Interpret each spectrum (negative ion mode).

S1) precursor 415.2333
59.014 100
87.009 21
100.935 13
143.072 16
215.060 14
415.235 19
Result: Best ion formula, uncertain: C21H35O8-. The spectrum may be mixed. Elutes at 19.4 min. CE 30.
Peak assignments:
59.014 C2H3O2-
87.009 C3H3O3-
143.072 C7H11O3-
415.235 C21H35O8- (precursor)

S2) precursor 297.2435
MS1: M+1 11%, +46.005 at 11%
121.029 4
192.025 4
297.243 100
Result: The ion is C18H33O3-. This scan alone may not settle the call. Elutes at 19.4 min. CE 30.

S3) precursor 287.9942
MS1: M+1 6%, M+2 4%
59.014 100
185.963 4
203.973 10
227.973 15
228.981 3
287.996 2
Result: Formula candidates: C6H11NO8PS- (score 0.39, explains 100%). Losses from the precursor: C2H4O2 to 227.973. Elutes at 19.4 min. CE 30.

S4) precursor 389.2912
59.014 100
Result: The ion is C21H41O6-. This scan alone may not settle the call. The spectrum may be mixed. Elutes at 19.4 min. CE 30.
Peak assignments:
59.014 C2H3O2-

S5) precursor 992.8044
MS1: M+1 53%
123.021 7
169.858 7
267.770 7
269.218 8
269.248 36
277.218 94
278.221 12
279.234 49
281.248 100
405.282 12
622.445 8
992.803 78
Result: Best ion formula, uncertain: C59H111NO8P-. The call may need more than this one scan. Elutes at 19.4 min. CE 30.
Chance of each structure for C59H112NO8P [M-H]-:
CCCCCC=CCC=CCCCCCCCC(=O)OC(COC=CCCCCCCCCCCCCCCCC)COP(=O)(O)OCCNC(=O)CCCCCCCCCCCCCCCCC: 0.25
CCCCCC=CCC=CCCCCCCCC(=O)OC(COC=CCCCCCCCCCCCCCCCCCC)COP(=O)(O)OCCNC(=O)CCCCCCCCCCCCCCC: 0.03
other: 0.72
Peak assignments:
123.021 C3H8O3P-
269.248 C17H33O2-
277.218 C18H29O2-
279.234 C18H31O2-
281.248 C18H33O2-
622.445 C32H65NO8P-
992.803 C59H111NO8P- (precursor)

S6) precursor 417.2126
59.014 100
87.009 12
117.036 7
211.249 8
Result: Best ion formula, uncertain: C20H33O9-. The spectrum may be mixed. Elutes at 19.4 min. CE 30.
Peak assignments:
59.014 C2H3O2-
87.009 C3H3O3-

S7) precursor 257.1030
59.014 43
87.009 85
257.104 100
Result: The ion is C12H17O6-. This scan alone may not settle the call. The spectrum may be mixed. Elutes at 19.4 min. CE 30.
Peak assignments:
59.014 C2H3O2- (loss of C10H14O4)
87.009 C3H3O3- (loss of C9H14O3)
257.104 C12H17O6- (precursor)

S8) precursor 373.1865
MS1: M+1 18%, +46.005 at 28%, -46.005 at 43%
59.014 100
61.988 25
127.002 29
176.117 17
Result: Best ion formula, uncertain: C18H29O8-. Elutes at 19.4 min. CE 30.
Peak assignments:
59.014 C2H3O2-

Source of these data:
Species: Caenorhabditis elegans
MS platform: Thermo Orbitrap ID-X Tribrid
Study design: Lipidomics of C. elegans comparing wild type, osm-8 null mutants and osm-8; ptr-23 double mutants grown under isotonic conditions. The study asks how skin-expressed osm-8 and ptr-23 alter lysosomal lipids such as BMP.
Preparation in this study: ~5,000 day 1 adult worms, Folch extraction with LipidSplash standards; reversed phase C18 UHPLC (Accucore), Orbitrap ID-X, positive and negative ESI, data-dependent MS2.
Medium: NGM plates with OP50, 51 mM NaCl
Time: day 1 adult
Method: negative mode lipidomics, C18
Genotype: wild type
Material: whole worms (day 1 adults)
Title: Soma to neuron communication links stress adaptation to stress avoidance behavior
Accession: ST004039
